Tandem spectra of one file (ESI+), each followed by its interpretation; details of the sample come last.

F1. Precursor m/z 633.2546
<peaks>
190.086/53 = C11H12NO2+
205.096/66 = C11H13N2O2+
255.114/119 = C15H15N2O2+
271.107/44
286.129/79 = C13H20NO6+
299.139/999 = C17H19N2O3+
300.143/170
301.120/90 = C16H17N2O4+
317.112/47
327.133/112
427.153/87
428.153/49 = C26H22NO5+
429.164/124
633.256/228 = C33H37N4O9+ precursor
</peaks>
Best ion formula, uncertain: C33H37N4O9+. Confidence 0.66. tR 5.3 min.

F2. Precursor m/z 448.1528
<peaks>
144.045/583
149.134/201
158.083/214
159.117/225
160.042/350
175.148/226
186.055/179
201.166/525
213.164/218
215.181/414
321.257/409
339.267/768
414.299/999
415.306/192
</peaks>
By mass alone: 149.134 C11H17+. tR 5.3 min.

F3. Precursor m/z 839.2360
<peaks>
128.053/176 = C6H10NS+
144.044/151 = C9H6NO+
160.043/569 = C6H10NO2S+
174.058/981 = C7H12NO2S+
175.061/86
186.055/172
203.082/142 = C11H11N2O2+
244.109/133
330.127/117
376.132/999
377.136/227
378.132/57
402.110/73
420.122/220
</peaks>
Tentatively Cc1onc(-c2ccccc2)c1C(=O)NC(C(=O)O)C1NC(C(=O)O)C(C)(C)S1 (C19H21N3O6S, [2M+H]+). This ion alone may not settle the call. Confidence 0.56. tR 3.9 min.

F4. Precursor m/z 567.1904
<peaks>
114.038/153 = C5H8NS+
120.083/145 = C5H14NS+
144.046/192 = C9H6NO+
160.043/999 = C6H10NO2S+
166.084/114
186.056/464
187.059/99
199.082/78
215.084/127
243.079/289
287.047/153
356.287/83
361.099/79
402.112/91
</peaks>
Likely formula C28H30N4O7S ([M+H]+, ion C28H31N4O7S+). Confidence 0.76. tR 5.0 min.
Structure candidates for C28H30N4O7S [M+H]+, most likely first: 20% Cc1onc(-c2ccccc2)c1C(=O)NC(C(=O)NC(Cc1ccccc1)C(=O)O)C1NC(C(=O)O)C(C)(C)S1 (in silico); 80% none of these

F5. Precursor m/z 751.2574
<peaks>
100.041/23
128.053/142 = C6H10NS+
144.046/105 = C9H6NO+
174.059/695 = C7H12NO2S+
175.061/80
176.053/26
186.055/113
203.082/120 = C11H11N2O2+
204.087/30
244.108/113
330.125/65
376.132/999
377.139/168
378.131/72
</peaks>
Tentatively Cc1onc(-c2ccccc2)c1C(=O)NCC1NC(C(=O)O)C(C)(C)S1 (C18H21N3O4S, [2M+H]+). This ion alone may not settle the call. Confidence 0.59. tR 4.0 min.

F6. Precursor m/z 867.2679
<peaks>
144.044/123 = C9H6NO+
160.043/999 = C6H10NO2S+
161.045/65
162.041/42
186.055/227
232.064/100
243.078/51
275.103/173
287.051/99
301.065/40
402.112/467
403.114/112
434.138/476
435.140/114
</peaks>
Likely formula C20H23N3O6S ([2M+H]+, ion C40H47N6O12S2+). This ion alone may not settle the call. Confidence 0.76. tR 4.7 min.

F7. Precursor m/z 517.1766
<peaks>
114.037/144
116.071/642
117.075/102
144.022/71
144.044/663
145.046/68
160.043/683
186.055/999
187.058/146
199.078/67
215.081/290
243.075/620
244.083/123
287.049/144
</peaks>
By mass alone: 116.071 C5H10NO2+. Ranked ion formulas (unconfirmed): C24H29N4O7S+, score 0.08. tR 4.2 min.

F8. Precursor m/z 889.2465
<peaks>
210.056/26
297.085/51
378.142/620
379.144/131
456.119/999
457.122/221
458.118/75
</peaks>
Best ion formula, uncertain: C40H46N6NaO12S2+. This ion alone may not settle the call. Confidence 0.70. tR 4.8 min.

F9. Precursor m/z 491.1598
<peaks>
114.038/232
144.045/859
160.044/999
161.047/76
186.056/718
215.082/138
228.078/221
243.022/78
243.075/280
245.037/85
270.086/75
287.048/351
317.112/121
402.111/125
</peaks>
Ranked ion formulas (unconfirmed): C22H27N4O7S+, score 0.11. tR 4.1 min.

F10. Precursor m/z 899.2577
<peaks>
160.043/678 = C6H10NO2S+
161.046/54
202.050/97
217.064/289
232.064/92
259.055/124
291.097/380
292.101/57
374.116/60
418.106/563
419.108/129
450.132/999
451.135/248
452.131/67
</peaks>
Likely formula C20H23N3O7S ([2M+H]+, ion C40H47N6O14S2+). This ion alone may not settle the call. Confidence 0.76. tR 4.4 min.

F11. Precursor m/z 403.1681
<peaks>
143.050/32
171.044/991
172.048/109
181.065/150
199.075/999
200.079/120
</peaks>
Ranked ion formulas (unconfirmed): C21H24FN2O5+, score 0.22; C21H27N2O4S+, score 0.10; C24H23N2O4+, score 0.09. tR 5.5 min.

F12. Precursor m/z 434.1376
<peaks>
114.037/308 = C5H8NS+
142.031/51 = C6H8NOS+
144.045/999 = C9H6NO+
145.048/89
160.043/810 = C6H10NO2S+
172.042/74 = C7H10NO2S+
186.055/230
227.071/67
228.075/172
243.075/62
245.036/97
270.089/110 = C14H12N3O3+
287.048/314
402.113/73 = C19H20N3O5S+ (CH4O lost)
</peaks>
Tentatively COC(=O)C(NC(=O)c1c(-c2ccccc2)noc1C)C1NC(C(=O)O)C(C)(C)S1 or a related isomer (C20H23N3O6S, [M+H]+). Likely class: Carboxylic acids and derivatives. Confidence 0.52. tR 5.3 min.
Structure candidates for C20H23N3O6S [M+H]+, most likely first: 25% COC(=O)C(NC(=O)c1c(-c2ccccc2)noc1C)C1NC(C(=O)O)C(C)(C)S1; 75% none of these

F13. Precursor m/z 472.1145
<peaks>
114.037/143 = C5H8NS+
160.043/203 = C6H10NO2S+
202.051/74
217.064/138
241.063/71
281.057/71
313.077/170
340.092/58
344.055/73
362.068/101
394.137/999 = C19H21N3NaO5+ (CH2O2S lost)
395.138/161
396.142/61
472.112/92 = C20H23N3NaO7S+ precursor
</peaks>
Likely formula C20H23N3O7S ([M+Na]+, ion C20H23N3NaO7S+). This ion alone may not settle the call. Confidence 0.84. tR 4.4 min.

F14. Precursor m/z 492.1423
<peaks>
114.038/289 = C5H8NS+
144.045/922 = C9H6NO+
145.049/100
160.043/999 = C6H10NO2S+
161.046/92
172.043/79 = C7H10NO2S+
186.056/289
228.077/190 = C12H10N3O2+
243.023/61
243.077/85 = C13H11N2O3+
245.039/100
270.089/91 = C14H12N3O3+
287.049/325 = C14H11N2O3S+
402.111/119
</peaks>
Best ion formula, uncertain: C22H26N3O8S+. Confidence 0.69. tR 4.6 min.

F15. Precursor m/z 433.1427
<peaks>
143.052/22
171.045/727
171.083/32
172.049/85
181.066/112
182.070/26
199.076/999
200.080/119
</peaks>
[M+H]+ of C21H24N2O6S, probably CCOc1ccc2ccccc2c1C(=O)NC(C(=O)O)C1NC(C(=O)O)C(C)(C)S1. Confidence 0.70. tR 4.2 min.
Structure candidates for C21H24N2O6S [M+H]+, most likely first: 70% CCOc1ccc2ccccc2c1C(=O)NC(C(=O)O)C1NC(C(=O)O)C(C)(C)S1; 30% none of these

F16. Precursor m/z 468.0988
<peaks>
114.038/294 = C5H8NS+
160.043/999 = C6H10NO2S+
161.045/97
172.044/141 = C7H10NO2S+
178.006/960
179.009/112
180.004/314
220.017/156
262.039/217
278.996/62 = C12H7O6S+
304.045/103 = C18H10NO2S+
321.009/266
323.010/63
436.072/53 = C19H19ClN3O5S+ (CH4O lost)
</peaks>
Tentatively COC(=O)C(NC(=O)c1c(-c2ccccc2Cl)noc1C)C1NC(C(=O)O)C(C)(C)S1 (C20H22ClN3O6S, [M+H]+). Confidence 0.67. tR 5.2 min.
Structure candidates for C20H22ClN3O6S [M+H]+, most likely first: 67% COC(=O)C(NC(=O)c1c(-c2ccccc2Cl)noc1C)C1NC(C(=O)O)C(C)(C)S1; 33% none of these

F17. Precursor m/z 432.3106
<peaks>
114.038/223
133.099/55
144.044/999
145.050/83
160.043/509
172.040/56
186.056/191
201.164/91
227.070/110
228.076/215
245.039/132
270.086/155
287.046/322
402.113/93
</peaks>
Best ion formula, uncertain: C26H42NO4+. tR 5.4 min.

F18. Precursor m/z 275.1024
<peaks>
116.049/131 = C8H6N+
144.044/999 = C9H6NO+
145.047/109
149.036/33
155.059/30
160.045/35
161.010/37
197.070/39
234.047/59
241.029/45
252.051/83
252.077/71
259.039/51
270.085/64
</peaks>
Best ion formula, uncertain: C14H15N2O4+. Confidence 0.70. tR 4.8 min.

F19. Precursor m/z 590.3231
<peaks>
104.108/398 = C5H14NO+
145.103/23
146.982/223 = C2H5NaO4P+
176.996/20
184.077/62 = C12H10NO+
240.103/21
385.275/64
407.252/37
408.263/29
487.228/40
531.250/999 = C27H41NaO7P+ (C3H9N lost)
532.254/350
533.256/69
590.323/62 = C30H50NNaO7P+ precursor
</peaks>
A weak lead: LPC 22:6, C30H50NO7P, [M+Na]+. Confidence 0.63. tR 6.3 min.

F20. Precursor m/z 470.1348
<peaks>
144.052/86 = C6H7N3Na+
156.051/59 = C3H10NO6+
168.114/44 = C8H14N3O+
176.051/41
282.123/84
306.121/70 = C16H17N3NaO2+
311.101/142
324.128/43
338.111/92 = C16H17N3NaO4+
346.112/66
352.118/45
392.157/999 = C20H23N3NaO4+ (CH2O2S lost)
393.156/185
394.153/43
</peaks>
Likely formula C21H25N3O6S ([M+Na]+, ion C21H25N3NaO6S+). This ion alone may not settle the call. Confidence 0.79. tR 5.1 min.

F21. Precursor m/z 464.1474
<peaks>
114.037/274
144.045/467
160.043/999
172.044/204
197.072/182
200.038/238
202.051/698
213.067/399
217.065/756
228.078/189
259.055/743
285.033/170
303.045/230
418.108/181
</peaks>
Neutral losses: C2H6O to 418.108. tR 4.7 min.

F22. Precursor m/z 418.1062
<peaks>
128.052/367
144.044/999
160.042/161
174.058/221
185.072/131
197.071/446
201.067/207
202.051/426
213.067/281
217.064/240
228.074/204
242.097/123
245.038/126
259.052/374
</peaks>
Ranked ion formulas (unconfirmed): C19H20N3O6S+, score 0.17. tR 4.4 min.

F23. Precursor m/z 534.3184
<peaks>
86.096/37
104.075/38
104.107/220 = C5H14NO+
125.002/55
184.074/999 = C5H15NO4P+
186.082/42
258.109/85 = C8H21NO6P+
385.154/37
516.312/53 = C26H47NO7P+ (H2O lost)
</peaks>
Likely the lipid PC 18:2 (C26H48NO8P, [M+H]+). Confidence 0.90. tR 5.6 min.

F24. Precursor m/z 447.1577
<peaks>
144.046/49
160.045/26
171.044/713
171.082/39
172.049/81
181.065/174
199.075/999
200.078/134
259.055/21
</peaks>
Likely formula C22H26N2O6S ([M+H]+, ion C22H27N2O6S+). Confidence 0.73. tR 5.0 min.

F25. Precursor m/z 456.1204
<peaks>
144.045/126
182.025/76
210.057/90
225.060/55 = C11H13O3S+
282.119/96
297.081/153 = C14H17O5S+
306.130/80
324.104/68
338.105/50
346.123/52
378.143/999 = C19H21N3NaO4+ (CH2O2S lost)
379.143/209
380.146/50
456.124/340 = C20H23N3NaO6S+ precursor
</peaks>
Tentatively COC(=O)C(NC(=O)c1c(-c2ccccc2)noc1C)C1NC(C(=O)O)C(C)(C)S1 or a related isomer (C20H23N3O6S, [M+Na]+). This ion alone may not settle the call. Confidence 0.50. tR 4.7 min.

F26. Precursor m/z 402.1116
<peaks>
137.072/62 = C7H9N2O+
144.045/999 = C9H6NO+
145.048/72
186.056/254
187.059/68
201.068/74 = C11H9N2O2+
204.065/58 = C11H10NO3+
227.070/272
228.078/489 = C12H10N3O2+
243.023/72 = C12H7N2O2S+
245.040/248
270.087/80 = C14H12N3O3+
281.116/52
287.047/238
</peaks>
[M+H]+ of C19H19N3O5S; probably oxacillin, Cc1onc(-c2ccccc2)c1C(=O)NC1C(=O)N2C1SC(C)(C)C2C(=O)O or a near isomer. Confidence 0.85. tR 3.9 min.
Structure candidates for C19H19N3O5S [M+H]+, most likely first: 31% oxacillin, Cc1onc(-c2ccccc2)c1C(=O)NC1C(=O)N2C1SC(C)(C)C2C(=O)O; 28% Cc1onc(-c2ccccc2)c1C1=NC(C(=O)O)C2SC(C)(C)C(C(=O)O)N12; 41% none of these

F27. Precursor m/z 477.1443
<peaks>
114.038/408 = C5H8NS+
144.045/578 = C9H6NO+
160.042/999 = C6H10NO2S+
161.045/85
162.040/54 = C5H8NO5+
186.056/437
187.056/96
215.081/178
227.069/55
228.080/55
243.076/223
270.086/55
287.047/189
402.114/62 = C19H20N3O5S+ (C2H5NO2 lost)
</peaks>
Likely formula C21H24N4O7S ([M+H]+, ion C21H25N4O7S+). Likely class: Carboxylic acids and derivatives. Confidence 0.90. tR 3.9 min.
Structure candidates for C21H24N4O7S [M+H]+, most likely first: 21% Cc1onc(-c2ccccc2)c1C(=O)NC(C(=O)NCC(=O)O)C1NC(C(=O)O)C(C)(C)S1 (in silico); 79% none of these

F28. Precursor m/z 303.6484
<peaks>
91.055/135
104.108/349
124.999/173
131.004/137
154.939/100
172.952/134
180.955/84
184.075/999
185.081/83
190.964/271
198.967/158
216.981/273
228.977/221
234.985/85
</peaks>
By mass alone: 91.055 C7H7+. tR 6.3 min.

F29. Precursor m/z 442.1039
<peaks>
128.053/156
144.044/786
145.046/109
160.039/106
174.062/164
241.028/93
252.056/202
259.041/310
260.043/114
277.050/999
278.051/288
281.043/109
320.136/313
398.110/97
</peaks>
Not annotated. tR 3.9 min.

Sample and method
Sample origin: Homo sapiens
MS platform: maXis
Material: plasma
Project: S aureus infection biomarkers
Accession: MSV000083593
